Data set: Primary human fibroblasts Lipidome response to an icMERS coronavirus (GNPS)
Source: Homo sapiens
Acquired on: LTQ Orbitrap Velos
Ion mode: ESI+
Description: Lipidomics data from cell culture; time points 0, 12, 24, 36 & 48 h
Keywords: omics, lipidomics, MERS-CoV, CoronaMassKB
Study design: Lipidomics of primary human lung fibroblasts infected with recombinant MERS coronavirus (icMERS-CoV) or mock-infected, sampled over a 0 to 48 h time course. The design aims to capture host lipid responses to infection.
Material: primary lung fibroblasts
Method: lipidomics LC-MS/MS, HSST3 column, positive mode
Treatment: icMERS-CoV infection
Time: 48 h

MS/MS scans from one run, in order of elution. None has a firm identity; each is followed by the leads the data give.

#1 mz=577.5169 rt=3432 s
high [20-100%]: 265.2513 [C18H33O+]; 239.1789 [C18H23+]; 321.3728; 247.2283 [C14H31O3+]
mid [5-20%]: 559.6081; 135.0308; 521.5471; 221.2043; 149.0458; 151.0245
low [0-5%]: 137.0872; 165.1617
What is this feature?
Best ion formula, uncertain: C37H69O4+.

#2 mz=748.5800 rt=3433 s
high [20-100%]: 184.0949 [C9H14NO3+]; 364.3073 [C19H42NO5+]; 385.3247
mid [5-20%]: 730.6582
What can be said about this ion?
Best ion formula, uncertain: C41H83NO8P+. A better scan would help confirm this.

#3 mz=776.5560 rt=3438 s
high [20-100%]: 390.3578 [C22H48NO4+]; 387.4366
mid [5-20%]: 758.7063; 635.7053; 591.6624; 391.2731
Which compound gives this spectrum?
Ion formula C45H79NO7P+; adduct and structure open. Likely class: Glycerophospholipids. A better scan would help confirm this.

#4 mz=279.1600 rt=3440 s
high [20-100%]: 149.0230 [C8H5O3+]
Identity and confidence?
Ion C16H23O4+, likely [M+H]+ of C16H22O4; structure open. Likely class: Benzene and substituted derivatives.
Structure candidates for C16H22O4 [M+H]+, most likely first: Diisobutyl phthalate, CC(C)COC(=O)c1ccccc1C(=O)OCC(C)C: 0.28; other: 0.72

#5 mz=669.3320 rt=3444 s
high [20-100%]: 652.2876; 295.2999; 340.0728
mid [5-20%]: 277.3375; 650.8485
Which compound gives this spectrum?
Formula candidates: C30H53O16+ (score 0.23, explains 73%). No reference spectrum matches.

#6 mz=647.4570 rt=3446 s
high [20-100%]: 535.3320 [C34H48O3P+]
mid [5-20%]: 479.2700 [C30H40O3P+]; 591.3948 [C38H56O3P+ loss of C4H8]
What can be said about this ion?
[M+H]+ of C42H63O3P; probably Irgafos 168, CC(C)(C)c1ccc(OP(Oc2ccc(C(C)(C)C)cc2C(C)(C)C)Oc2ccc(C(C)(C)C)cc2C(C)(C)C)c(C(C)(C)C)c1 or a near isomer. Likely class: Benzene and substituted derivatives.
Structure candidates for C42H63O3P [M+H]+, most likely first: Irgafos 168, CC(C)(C)c1ccc(OP(Oc2ccc(C(C)(C)C)cc2C(C)(C)C)Oc2ccc(C(C)(C)C)cc2C(C)(C)C)c(C(C)(C)C)c1: 0.41; other: 0.59

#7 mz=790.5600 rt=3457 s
high [20-100%]: 184.0728 [C5H15NO4P+]; 186.0771 [C8H12NO4+]; 185.0765
mid [5-20%]: 187.0804
Best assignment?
Best ion formula, uncertain: C42H81NO10P+. A better scan would help confirm this.

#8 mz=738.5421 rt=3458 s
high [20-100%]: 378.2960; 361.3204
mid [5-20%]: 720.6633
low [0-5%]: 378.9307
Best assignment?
Ion formula C42H77NO7P+; adduct and structure open. A better scan would help confirm this.

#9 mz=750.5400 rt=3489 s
high [20-100%]: 392.3440; 732.6339; 359.3247; 364.2862 [C22H38NO3+]
mid [5-20%]: 184.0489; 390.3361 [C25H44NO2+]; 387.3978 [C28H51+]
low [0-5%]: 361.3228; 185.0340
What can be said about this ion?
Best ion formula, uncertain: C43H77NO7P+. Likely class: Glycerophospholipids. A better scan would help confirm this.

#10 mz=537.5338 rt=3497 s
high [20-100%]: 282.2785 [C18H36NO+]; 299.3049 [C18H39N2O+]; 281.2946 [C18H37N2+]
mid [5-20%]: 310.3097 [C20H40NO+]; 254.2472 [C16H32NO+]
What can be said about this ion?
Ion C34H69N2O2+, likely [M+H]+ of C34H68N2O2; structure open. Likely class: Fatty Acyls.
Structure candidates for C34H68N2O2 [M+H]+, most likely first: N-[2-(hexadecanoylamino)ethyl]hexadecanamide, CCCCCCCCCCCCCCCC(=O)NCCNC(=O)CCCCCCCCCCCCCCC: 0.30; CCCCCCCCCCCCCCCCCC(=O)NCCNC(=O)CCCCCCCCCCCCC (in silico): 0.04; other: 0.66

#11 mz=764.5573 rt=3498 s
high [20-100%]: 378.3387 [C24H44NO2+]; 387.3398; 746.7003
mid [5-20%]: 404.3509 [C26H46NO2+]; 623.6689; 184.0385 [C11H6NO2+]
What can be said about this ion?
Ion formula C44H79NO7P+; adduct and structure open. Likely class: Glycerophospholipids. A better scan would help confirm this.

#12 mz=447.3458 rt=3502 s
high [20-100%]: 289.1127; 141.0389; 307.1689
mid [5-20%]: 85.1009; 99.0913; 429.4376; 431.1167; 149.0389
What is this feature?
Best ion formula, uncertain: C28H47O4+. A better scan would help confirm this. Much of the strong signal is not assigned to this ion.

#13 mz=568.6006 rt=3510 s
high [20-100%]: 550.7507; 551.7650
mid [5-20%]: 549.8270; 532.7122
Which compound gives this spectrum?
Ion formula C37H78NO2+; adduct and structure open. A better scan would help confirm this.

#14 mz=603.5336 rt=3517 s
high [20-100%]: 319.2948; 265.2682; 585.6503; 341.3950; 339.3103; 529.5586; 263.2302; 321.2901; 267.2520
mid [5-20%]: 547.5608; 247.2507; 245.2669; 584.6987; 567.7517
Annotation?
Ion formula C39H71O4+; adduct and structure open. A better scan would help confirm this.

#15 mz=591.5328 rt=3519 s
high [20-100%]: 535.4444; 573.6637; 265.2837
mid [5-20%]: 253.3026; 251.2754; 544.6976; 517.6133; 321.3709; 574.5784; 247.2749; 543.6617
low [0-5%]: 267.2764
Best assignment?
Ion formula C38H71O4+; adduct and structure open. A better scan would help confirm this.

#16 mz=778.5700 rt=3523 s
high [20-100%]: 393.3091 [C21H46O4P+]; 760.6768; 392.2864; 394.3264; 390.3165 [C28H40N+]; 184.0275; 386.3074 [C25H40NO2+]; 387.3177
mid [5-20%]: 385.2847 [C22H42O3P+]; 389.3504; 759.7523; 185.0520; 637.6115; 186.1106 [C9H16NO3+]
Annotation?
Best ion formula, uncertain: C45H81NO7P+. Likely class: Glycerophospholipids. A better scan would help confirm this.

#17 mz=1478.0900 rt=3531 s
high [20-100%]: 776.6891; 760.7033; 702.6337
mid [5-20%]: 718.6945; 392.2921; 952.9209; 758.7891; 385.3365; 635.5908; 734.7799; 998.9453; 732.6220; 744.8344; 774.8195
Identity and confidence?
Best ion formula, uncertain: C82H156N2NaO14P2+. This ion alone may not settle the call. Much of the strong signal is not assigned to this ion.

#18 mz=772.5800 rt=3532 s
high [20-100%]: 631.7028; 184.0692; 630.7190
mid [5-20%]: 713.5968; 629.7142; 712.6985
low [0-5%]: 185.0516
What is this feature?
Best ion formula, uncertain: C43H83NO8P+. Much of the strong signal is not assigned to this ion.

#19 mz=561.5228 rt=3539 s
high [20-100%]: 279.2675 [C19H35O+]; 95.0854 [C7H11+]; 109.1010 [C8H13+]; 121.1010 [C9H13+]; 135.1164 [C10H15+]; 97.1011 [C7H13+]; 561.5237 [C37H69O3+ precursor]; 97.0647 [C6H9O+]; 123.1166 [C9H15+]; 93.0698 [C7H9+]
mid [5-20%]: 107.0853 [C8H11+]; 149.1320 [C11H17+]; 262.2520; 111.1166 [C8H15+]
Which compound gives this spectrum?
Ion C37H69O3+, likely [M+H]+ of C37H68O3; structure open.

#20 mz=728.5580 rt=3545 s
high [20-100%]: 390.3710 [C26H48NO+]; 339.3690
mid [5-20%]: 710.7041
Identity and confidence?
A weak lead: PE 36:1, C41H80NO8P, [M+H-H2O]+. A better scan would help confirm this.

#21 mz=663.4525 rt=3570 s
high [20-100%]: 495.2644 [C30H40O4P+]; 551.3273 [C34H48O4P+]; 607.3900 [C38H56O4P+ loss of C4H8]
mid [5-20%]: 439.2026 [C26H32O4P+]
Annotation?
[M+H]+ of C42H63O4P; probably Tris(2,4-di-tert-butylphenyl)phosphate, CC(C)(C)c1ccc(OP(=O)(Oc2ccc(C(C)(C)C)cc2C(C)(C)C)Oc2ccc(C(C)(C)C)cc2C(C)(C)C)c(C(C)(C)C)c1 or a near isomer. Likely class: Organic phosphoric acids and derivatives.
Structure candidates for C42H63O4P [M+H]+, most likely first: Tris(2,4-di-tert-butylphenyl)phosphate, CC(C)(C)c1ccc(OP(=O)(Oc2ccc(C(C)(C)C)cc2C(C)(C)C)Oc2ccc(C(C)(C)C)cc2C(C)(C)C)c(C(C)(C)C)c1: 0.40; tris(3,5-ditert-butylphenyl) phosphate, CC(C)(C)c1cc(OP(=O)(Oc2cc(C(C)(C)C)cc(C(C)(C)C)c2)Oc2cc(C(C)(C)C)cc(C(C)(C)C)c2)cc(C(C)(C)C)c1: 0.04; other: 0.56

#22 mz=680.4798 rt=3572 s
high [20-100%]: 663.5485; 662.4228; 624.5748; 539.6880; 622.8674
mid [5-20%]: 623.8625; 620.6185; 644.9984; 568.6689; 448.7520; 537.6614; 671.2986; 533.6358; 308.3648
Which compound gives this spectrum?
Best ion formula, uncertain: C42H67NO4P+. This ion alone may not settle the call. Much of the strong signal is not assigned to this ion.

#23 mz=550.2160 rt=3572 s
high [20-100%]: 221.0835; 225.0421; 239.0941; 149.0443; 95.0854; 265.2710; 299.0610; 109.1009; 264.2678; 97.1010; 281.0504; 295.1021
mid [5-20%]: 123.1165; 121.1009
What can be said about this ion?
Low-mass fragments fit 123.1165 C9H15+, 121.1009 C9H13+, 109.1009 C8H13+, 97.1010 C7H13+, 95.0854 C7H11+. No formula scored well. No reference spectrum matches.

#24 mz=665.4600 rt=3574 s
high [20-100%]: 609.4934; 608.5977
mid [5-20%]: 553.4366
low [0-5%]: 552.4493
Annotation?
Best ion formula, uncertain: C42H64O4P+. The selected precursor is its M+2 isotope peak.

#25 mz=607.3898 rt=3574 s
high [20-100%]: 495.2643 [C30H40O4P+]; 551.3275 [C34H48O4P+ loss of C4H8]; 439.2027 [C26H32O4P+]
Identity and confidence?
Ion C38H56O4P+, likely [M+H]+ of C38H55O4P; structure open. Likely class: Organic phosphoric acids and derivatives.
Structure candidates for C38H55O4P [M+H]+, most likely first: CC(C)(C)c1ccc(OP(=O)(Oc2ccc(C(C)(C)C)cc2C(C)(C)C)Oc2ccc(C(C)(C)C)cc2C(C)(C)C)cc1 (in silico): 0.16; (2-tert-butylphenyl) bis(2,4-ditert-butylphenyl) phosphate, CC(C)(C)c1ccc(OP(=O)(Oc2ccccc2C(C)(C)C)Oc2ccc(C(C)(C)C)cc2C(C)(C)C)c(C(C)(C)C)c1: 0.04; other: 0.80

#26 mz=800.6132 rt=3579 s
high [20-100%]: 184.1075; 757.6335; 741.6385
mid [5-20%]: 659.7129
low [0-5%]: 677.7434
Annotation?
Best ion formula, uncertain: C45H87NO8P+. A better scan would help confirm this.

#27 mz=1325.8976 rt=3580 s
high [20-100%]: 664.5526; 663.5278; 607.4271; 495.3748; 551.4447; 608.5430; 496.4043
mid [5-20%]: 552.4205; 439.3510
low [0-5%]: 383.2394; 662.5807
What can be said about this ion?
Best ion formula, uncertain: C84H127O8P2+. This ion alone may not settle the call. Much of the strong signal is not assigned to this ion.

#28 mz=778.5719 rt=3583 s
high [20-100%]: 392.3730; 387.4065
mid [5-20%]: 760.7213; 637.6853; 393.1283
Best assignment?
Best ion formula, uncertain: C45H81NO7P+. Much of the strong signal is not assigned to this ion.

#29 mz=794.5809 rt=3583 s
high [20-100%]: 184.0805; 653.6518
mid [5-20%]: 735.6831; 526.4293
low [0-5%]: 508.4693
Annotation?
Best ion formula, uncertain: C44H86KNO6P+. This ion alone may not settle the call.
